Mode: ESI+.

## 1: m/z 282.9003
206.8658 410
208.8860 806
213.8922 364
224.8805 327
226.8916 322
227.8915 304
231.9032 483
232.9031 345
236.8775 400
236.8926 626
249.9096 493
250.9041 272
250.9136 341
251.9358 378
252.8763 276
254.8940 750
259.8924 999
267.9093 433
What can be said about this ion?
Precursor loses CH2O2 to 236.8926. It comes off at 1025 s.

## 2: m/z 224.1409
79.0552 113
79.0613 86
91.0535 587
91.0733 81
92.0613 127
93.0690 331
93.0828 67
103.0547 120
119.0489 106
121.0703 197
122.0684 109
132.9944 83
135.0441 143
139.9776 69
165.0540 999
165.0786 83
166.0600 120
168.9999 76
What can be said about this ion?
Candidate ion formulas, none certain: C11H18N3O2+ (69% of fragment height). Small ions: 79.0552 C6H7+. It comes off at 1065 s.

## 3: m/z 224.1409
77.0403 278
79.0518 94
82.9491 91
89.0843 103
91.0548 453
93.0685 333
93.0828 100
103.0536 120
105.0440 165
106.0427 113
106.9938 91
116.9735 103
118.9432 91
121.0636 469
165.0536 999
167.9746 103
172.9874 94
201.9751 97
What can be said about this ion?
Candidate ion formulas, none certain: C11H18N3O2+ (63% of fragment height). It comes off at 1075 s.

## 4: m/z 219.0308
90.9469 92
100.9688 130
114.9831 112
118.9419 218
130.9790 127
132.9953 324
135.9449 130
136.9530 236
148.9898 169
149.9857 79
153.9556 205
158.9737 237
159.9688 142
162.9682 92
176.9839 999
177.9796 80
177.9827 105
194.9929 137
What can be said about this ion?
Reads as inorganic or metal-containing ion. Confidence 0.80. It comes off at 1049 s.

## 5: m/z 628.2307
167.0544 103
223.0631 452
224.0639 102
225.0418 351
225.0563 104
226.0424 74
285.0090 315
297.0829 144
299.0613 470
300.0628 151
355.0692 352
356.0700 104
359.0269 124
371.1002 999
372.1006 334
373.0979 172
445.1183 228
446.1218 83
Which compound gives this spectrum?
Reads as siloxane background ion. Confidence 0.95. It comes off at 980 s.

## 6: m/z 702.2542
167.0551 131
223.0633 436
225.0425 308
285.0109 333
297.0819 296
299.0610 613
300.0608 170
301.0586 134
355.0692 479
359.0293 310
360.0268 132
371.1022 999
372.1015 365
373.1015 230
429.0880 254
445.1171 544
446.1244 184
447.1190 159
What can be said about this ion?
Reads as siloxane background ion. Confidence 0.95. It comes off at 932 s.

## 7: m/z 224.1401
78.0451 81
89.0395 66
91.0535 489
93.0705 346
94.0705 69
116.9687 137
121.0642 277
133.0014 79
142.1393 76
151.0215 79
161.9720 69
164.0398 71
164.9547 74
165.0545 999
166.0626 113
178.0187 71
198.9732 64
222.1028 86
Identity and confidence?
Candidate ion formulas, none certain: C11H18N3O2+ (51% of fragment height). Small ions: 93.0705 C7H9+. It comes off at 1102 s.

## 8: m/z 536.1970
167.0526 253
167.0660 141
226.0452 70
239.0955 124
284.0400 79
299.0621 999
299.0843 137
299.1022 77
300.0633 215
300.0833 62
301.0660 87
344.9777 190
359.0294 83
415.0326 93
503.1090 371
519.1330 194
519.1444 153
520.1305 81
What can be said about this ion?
Reads as siloxane background ion. Confidence 0.95. It comes off at 959 s.

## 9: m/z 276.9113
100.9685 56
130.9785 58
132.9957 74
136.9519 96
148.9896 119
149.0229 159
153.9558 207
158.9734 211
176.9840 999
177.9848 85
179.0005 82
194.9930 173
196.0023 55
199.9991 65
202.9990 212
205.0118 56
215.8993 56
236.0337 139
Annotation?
Likely iron adduct ion: FeC6H5O7S+. Confidence 0.78. It comes off at 1034 s.

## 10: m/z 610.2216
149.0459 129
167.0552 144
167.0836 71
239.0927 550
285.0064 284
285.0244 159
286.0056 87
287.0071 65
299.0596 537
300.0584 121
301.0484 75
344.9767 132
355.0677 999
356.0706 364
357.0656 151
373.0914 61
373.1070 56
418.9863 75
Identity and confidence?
Reads as siloxane background ion. This scan alone may not settle the call. Confidence 0.93. It comes off at 946 s.

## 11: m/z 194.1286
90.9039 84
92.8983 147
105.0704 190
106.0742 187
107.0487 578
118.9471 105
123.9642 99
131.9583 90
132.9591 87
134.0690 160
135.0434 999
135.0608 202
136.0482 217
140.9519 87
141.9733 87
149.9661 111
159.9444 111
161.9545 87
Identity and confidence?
Best ion formula, uncertain: C10H16N3O+. This spectrum alone may not be enough to confirm it. It comes off at 1031 s.

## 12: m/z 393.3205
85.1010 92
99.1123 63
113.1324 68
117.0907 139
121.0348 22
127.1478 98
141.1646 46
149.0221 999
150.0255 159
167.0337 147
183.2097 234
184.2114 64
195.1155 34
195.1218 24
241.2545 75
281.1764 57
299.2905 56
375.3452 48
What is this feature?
Small ions: 127.1478 C9H19+, 113.1324 C8H17+, 85.1010 C6H13+. It comes off at 1002 s.

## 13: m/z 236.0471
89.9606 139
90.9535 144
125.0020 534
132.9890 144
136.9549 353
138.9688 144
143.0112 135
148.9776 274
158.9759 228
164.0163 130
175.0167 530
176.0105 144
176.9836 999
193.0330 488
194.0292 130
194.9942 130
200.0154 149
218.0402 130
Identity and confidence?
Unknown. It comes off at 1094 s.

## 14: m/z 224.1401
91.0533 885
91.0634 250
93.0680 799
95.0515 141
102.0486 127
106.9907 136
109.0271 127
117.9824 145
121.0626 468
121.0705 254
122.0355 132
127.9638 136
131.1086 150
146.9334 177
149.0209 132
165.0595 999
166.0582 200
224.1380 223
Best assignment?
Small ions: 131.1086 C7H15O2+. It comes off at 1068 s.

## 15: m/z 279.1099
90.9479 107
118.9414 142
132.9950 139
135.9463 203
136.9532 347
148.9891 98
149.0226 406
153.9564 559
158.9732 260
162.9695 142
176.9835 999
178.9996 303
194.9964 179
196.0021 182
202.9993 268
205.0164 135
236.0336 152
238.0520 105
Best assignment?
Reads as metal adduct ion. Confidence 0.54. It comes off at 1050 s.
